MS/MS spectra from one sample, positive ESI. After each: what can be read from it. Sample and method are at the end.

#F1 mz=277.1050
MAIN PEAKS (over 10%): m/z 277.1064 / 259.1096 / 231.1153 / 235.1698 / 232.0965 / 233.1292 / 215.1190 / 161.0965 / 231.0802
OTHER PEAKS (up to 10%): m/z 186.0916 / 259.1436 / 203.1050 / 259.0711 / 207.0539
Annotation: Tentative composition C10H22KO6+. Another ion of the same compound would help confirm this. Observed at 2.4 min.

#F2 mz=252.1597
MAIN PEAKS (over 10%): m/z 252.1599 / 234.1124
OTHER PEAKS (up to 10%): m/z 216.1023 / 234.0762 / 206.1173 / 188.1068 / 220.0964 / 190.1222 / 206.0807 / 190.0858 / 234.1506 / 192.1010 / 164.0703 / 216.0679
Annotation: Composition C14H22NO3+; not identified further. Another ion of the same compound would help confirm this. Observed at 2.7 min.

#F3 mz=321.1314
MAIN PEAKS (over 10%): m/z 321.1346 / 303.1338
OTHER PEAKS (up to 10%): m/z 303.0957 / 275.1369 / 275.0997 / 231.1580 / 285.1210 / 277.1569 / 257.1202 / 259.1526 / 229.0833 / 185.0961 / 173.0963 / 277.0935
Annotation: No confident match or formula. Observed at 2.9 min.

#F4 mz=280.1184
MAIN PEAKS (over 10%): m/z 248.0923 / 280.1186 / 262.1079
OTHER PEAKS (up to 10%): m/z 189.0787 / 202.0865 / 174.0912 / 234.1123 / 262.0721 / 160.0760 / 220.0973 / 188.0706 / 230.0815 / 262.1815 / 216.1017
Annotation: Composition C14H18NO5+; not identified further. This scan alone may not settle the call. Observed at 3.1 min.
Peak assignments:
280.1186: C14H18NO5+ (precursor)
262.1079: C14H16NO4+ loss of H2O
248.0923: C13H14NO4+ loss of CH4O
234.1123: C13H16NO3+ loss of CH2O2
202.0865: C12H12NO2+ loss of C2H6O3
174.0912: C11H12NO+

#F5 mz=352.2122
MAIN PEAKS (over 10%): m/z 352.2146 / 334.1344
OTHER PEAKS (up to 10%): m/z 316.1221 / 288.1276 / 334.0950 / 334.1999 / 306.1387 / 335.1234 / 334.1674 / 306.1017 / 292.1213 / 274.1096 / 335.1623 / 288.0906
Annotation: Unknown. Observed at 3.3 min.

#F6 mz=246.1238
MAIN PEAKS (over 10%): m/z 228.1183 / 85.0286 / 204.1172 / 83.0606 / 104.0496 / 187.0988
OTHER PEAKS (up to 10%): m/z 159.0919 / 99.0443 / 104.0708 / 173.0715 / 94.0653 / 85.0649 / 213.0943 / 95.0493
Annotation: 4-Acetamidoantipyrine, CC(=O)Nc1c(C)n(C)n(-c2ccccc2)c1=O; C13H15N3O2, [M+H]+. No standard was run. Likely class: Azoles. Observed at 3.4 min.
Peak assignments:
187.0988: C12H13NO+•
159.0919: C10H11N2+ loss of C3H5NO2
104.0496: C7H6N+
99.0443: C5H7O2+
85.0286: C4H5O2+
83.0606: C4H7N2+
Possible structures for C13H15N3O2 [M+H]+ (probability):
4-Acetamidoantipyrine, CC(=O)Nc1c(C)n(C)n(-c2ccccc2)c1=O, p=0.93
none of these, p=0.07

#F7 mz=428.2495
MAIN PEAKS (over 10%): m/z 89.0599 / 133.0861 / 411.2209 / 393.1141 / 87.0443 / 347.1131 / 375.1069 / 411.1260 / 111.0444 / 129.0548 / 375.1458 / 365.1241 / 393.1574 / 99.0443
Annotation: Ion C18H38NO10+, likely [M+NH4]+ of C18H34O10; structure open. Observed at 3.6 min.

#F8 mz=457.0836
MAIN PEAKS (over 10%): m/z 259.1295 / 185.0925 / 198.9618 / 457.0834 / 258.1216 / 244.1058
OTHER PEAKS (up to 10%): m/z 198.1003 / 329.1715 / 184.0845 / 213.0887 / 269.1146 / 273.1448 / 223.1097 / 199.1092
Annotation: No confident match or formula. Observed at 4.0 min.

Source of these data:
Source given for the study: environmental samples
Mass spectrometer: Q Exactive
Preparation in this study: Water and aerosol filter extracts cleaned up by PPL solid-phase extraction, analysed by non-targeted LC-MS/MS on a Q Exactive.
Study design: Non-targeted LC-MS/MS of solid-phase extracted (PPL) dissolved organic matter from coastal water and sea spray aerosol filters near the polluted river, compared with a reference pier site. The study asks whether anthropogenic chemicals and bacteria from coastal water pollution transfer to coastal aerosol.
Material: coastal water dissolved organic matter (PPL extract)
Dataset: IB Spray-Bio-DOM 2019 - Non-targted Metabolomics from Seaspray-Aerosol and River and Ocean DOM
